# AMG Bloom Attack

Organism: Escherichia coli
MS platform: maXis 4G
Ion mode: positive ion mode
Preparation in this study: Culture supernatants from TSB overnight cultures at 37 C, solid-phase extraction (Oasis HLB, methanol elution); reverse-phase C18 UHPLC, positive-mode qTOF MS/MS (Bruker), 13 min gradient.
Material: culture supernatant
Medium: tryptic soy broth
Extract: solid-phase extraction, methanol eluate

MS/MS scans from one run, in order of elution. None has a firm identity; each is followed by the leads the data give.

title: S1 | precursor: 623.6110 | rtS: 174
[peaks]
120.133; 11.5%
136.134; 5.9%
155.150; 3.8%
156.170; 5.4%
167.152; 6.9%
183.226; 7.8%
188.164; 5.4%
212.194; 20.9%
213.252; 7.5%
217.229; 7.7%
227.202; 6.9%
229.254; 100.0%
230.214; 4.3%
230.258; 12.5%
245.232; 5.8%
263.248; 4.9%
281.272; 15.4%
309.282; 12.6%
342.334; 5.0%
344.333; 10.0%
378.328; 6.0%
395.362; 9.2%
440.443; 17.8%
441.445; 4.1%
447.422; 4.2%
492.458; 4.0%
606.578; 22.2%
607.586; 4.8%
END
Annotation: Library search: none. Formula candidates: C39H79N2O3+, score 0.12. Losses from the precursor: NH3 to 606.578.

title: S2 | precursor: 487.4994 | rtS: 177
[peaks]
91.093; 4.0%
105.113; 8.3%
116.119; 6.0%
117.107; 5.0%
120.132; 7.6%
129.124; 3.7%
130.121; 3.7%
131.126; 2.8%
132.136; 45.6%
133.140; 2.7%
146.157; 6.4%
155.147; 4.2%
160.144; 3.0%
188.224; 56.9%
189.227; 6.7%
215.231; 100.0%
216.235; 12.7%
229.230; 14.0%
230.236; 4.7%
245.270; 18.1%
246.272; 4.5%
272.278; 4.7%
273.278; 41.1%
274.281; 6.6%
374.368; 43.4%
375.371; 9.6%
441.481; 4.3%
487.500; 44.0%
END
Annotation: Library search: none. No confident formula. Small ions: 132.136 C7H18NO+, 116.119 C5H14N3+, 105.113 C3H13N4+.

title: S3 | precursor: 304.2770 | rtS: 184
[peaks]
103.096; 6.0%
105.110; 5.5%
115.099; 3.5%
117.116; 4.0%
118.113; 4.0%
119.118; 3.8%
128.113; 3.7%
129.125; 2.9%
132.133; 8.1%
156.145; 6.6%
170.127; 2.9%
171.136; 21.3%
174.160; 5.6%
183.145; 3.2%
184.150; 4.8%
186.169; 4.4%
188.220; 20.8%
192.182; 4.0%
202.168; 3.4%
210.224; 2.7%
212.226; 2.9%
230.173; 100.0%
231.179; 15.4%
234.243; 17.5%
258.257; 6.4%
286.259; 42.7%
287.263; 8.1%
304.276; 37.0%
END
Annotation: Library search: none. No confident formula. Small ions: 103.096 C3H11N4+.

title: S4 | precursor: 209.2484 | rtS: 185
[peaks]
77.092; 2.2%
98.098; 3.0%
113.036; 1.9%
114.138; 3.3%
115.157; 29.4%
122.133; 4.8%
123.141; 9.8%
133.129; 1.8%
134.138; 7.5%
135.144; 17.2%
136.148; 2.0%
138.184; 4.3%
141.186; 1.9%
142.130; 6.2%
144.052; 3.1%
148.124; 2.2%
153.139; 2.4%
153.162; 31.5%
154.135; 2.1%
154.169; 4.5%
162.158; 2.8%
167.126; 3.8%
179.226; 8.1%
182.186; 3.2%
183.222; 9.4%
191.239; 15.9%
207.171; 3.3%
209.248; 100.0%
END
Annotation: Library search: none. No confident formula. Losses from the precursor: H2O to 191.239.

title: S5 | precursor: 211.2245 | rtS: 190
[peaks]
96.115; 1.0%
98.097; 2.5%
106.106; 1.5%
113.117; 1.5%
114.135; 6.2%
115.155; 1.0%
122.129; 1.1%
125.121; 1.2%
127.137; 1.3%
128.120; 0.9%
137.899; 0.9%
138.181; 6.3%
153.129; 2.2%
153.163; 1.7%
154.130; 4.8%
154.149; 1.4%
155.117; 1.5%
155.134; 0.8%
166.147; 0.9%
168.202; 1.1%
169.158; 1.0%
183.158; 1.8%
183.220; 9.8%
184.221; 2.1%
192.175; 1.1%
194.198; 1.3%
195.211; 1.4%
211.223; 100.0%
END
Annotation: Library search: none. No confident formula. Losses from the precursor: NH3 to 194.198.

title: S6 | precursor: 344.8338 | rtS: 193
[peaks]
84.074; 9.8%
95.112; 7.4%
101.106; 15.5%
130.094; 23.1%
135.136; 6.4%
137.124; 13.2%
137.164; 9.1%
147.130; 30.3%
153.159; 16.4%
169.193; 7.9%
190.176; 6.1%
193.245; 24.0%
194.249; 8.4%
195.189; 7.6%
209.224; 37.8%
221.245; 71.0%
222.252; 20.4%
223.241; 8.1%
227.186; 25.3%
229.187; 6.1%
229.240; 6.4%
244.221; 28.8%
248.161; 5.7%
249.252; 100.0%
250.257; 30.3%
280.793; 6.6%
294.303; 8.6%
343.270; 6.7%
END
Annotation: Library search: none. No confident formula. Small ions: 101.106 C5H13N2+.

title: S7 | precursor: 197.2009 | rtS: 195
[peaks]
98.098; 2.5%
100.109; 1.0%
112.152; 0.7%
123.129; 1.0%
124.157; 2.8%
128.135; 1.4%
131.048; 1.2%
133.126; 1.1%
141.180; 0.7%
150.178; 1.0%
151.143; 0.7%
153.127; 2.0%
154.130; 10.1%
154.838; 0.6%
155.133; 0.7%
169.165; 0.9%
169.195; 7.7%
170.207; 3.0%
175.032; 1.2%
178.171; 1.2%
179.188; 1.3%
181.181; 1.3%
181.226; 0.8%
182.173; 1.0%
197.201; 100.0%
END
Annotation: Best ion formula, uncertain: C12H25N2+. This scan alone may not settle the call.

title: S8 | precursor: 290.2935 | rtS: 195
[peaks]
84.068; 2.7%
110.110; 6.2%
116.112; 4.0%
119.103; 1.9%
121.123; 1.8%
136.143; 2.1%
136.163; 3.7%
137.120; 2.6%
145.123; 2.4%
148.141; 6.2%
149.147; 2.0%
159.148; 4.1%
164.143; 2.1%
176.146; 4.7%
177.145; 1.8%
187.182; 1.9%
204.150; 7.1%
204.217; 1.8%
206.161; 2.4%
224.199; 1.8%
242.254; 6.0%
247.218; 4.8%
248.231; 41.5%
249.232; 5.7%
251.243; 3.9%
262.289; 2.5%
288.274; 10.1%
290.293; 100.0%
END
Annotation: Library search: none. No confident formula.

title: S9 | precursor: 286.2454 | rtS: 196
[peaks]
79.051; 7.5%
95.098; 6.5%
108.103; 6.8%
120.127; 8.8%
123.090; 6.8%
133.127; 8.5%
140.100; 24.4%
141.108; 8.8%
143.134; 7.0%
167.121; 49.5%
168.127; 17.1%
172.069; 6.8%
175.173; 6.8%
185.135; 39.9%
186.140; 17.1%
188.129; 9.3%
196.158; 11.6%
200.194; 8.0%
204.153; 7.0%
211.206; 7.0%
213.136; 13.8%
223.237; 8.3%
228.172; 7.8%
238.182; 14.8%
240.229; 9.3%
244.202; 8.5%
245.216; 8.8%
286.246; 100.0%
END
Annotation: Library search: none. No confident formula.

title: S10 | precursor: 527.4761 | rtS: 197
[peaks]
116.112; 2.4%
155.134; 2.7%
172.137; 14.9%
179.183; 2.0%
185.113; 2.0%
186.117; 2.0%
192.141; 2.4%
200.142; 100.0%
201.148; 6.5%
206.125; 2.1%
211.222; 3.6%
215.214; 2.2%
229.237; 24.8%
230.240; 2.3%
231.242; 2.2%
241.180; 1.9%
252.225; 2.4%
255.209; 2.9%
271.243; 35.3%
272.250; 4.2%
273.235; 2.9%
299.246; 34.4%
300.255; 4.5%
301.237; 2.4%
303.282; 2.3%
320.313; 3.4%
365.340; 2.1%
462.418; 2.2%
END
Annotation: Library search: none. Formula candidates: C31H63N2O4+, score 0.12.

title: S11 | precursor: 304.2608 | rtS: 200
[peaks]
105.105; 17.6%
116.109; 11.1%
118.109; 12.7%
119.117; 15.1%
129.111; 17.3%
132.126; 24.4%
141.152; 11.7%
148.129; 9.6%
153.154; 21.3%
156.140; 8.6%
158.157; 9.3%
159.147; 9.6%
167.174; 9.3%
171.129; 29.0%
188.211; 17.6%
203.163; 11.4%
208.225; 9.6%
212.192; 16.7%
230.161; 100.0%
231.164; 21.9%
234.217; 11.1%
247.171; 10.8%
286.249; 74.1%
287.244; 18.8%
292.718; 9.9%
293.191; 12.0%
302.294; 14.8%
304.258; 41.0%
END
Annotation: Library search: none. Formula candidates: C15H34N3O3+, score 0.20. Losses from the precursor: H2O to 286.249. Small ions: 119.117 C5H15N2O+.

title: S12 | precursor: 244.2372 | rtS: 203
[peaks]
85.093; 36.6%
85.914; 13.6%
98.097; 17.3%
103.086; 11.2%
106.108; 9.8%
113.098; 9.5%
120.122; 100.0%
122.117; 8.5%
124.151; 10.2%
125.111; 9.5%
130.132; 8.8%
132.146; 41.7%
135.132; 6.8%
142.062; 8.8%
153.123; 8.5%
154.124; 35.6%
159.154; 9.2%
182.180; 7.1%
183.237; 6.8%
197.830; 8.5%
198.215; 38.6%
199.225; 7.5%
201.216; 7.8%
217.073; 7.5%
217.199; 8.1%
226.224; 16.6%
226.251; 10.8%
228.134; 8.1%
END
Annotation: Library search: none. No confident formula. Losses from the precursor: H2O to 226.224. Small ions: 130.132 C6H16N3+, 103.086 C4H11N2O+, 98.097 C6H12N+.

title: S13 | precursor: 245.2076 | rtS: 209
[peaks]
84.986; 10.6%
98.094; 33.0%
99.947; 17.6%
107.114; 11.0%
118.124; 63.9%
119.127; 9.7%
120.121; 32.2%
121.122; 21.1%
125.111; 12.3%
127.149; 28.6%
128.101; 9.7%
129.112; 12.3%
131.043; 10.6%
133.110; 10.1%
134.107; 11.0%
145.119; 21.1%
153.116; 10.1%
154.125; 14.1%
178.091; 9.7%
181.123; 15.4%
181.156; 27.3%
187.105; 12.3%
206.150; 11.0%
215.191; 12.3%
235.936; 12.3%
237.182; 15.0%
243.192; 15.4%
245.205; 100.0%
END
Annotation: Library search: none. No confident formula. Small ions: 127.149 C9H19+.

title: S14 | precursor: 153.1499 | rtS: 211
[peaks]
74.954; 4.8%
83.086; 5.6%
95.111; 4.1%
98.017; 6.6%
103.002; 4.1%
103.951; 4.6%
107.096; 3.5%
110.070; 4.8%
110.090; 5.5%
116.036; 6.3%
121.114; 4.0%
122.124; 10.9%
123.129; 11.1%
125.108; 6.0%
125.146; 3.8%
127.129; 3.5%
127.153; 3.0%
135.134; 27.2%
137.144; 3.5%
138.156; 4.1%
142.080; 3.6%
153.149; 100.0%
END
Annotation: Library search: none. No confident formula. Small ions: 83.086 C6H11+.

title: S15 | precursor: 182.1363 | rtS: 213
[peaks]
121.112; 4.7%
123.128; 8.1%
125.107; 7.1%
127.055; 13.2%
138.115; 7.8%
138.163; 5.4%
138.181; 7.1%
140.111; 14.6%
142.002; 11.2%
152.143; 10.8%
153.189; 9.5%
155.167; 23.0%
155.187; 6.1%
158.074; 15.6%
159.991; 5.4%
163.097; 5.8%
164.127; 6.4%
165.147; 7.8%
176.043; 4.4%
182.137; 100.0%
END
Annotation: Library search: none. No confident formula. Small ions: 164.127 C7H18NO3+.

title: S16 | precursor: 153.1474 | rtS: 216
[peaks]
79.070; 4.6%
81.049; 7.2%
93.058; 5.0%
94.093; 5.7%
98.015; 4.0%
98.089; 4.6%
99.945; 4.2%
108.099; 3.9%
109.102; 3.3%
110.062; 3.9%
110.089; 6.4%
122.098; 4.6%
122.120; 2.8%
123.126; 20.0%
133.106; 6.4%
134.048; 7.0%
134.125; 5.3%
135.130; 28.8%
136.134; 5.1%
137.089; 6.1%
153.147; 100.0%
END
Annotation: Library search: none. No confident formula.

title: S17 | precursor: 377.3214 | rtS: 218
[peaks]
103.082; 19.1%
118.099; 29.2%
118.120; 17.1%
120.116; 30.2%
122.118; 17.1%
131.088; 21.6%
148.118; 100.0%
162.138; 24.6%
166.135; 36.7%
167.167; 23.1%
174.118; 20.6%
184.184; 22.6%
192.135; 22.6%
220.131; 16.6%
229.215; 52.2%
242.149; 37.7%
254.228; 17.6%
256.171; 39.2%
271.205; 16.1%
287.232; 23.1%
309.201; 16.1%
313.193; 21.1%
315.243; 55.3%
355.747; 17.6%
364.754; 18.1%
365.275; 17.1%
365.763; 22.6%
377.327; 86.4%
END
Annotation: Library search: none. No confident formula.

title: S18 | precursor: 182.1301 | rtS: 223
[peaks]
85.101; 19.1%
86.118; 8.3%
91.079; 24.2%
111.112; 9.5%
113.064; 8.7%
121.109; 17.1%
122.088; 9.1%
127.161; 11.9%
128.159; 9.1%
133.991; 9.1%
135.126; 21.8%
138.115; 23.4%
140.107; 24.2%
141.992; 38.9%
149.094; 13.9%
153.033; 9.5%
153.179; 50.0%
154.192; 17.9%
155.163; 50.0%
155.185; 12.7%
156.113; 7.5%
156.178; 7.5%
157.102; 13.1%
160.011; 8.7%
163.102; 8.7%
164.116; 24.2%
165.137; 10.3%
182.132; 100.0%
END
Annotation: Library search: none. No confident formula. Small ions: 85.101 C6H13+.

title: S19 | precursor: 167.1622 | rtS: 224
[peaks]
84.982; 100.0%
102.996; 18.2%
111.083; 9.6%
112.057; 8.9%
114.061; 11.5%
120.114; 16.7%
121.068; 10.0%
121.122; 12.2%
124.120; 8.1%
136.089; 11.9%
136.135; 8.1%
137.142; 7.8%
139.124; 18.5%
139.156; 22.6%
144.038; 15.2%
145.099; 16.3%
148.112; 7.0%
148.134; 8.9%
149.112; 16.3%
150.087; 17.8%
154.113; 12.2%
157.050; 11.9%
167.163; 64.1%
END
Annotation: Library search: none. No confident formula. Small ions: 120.114 C4H14N3O+.
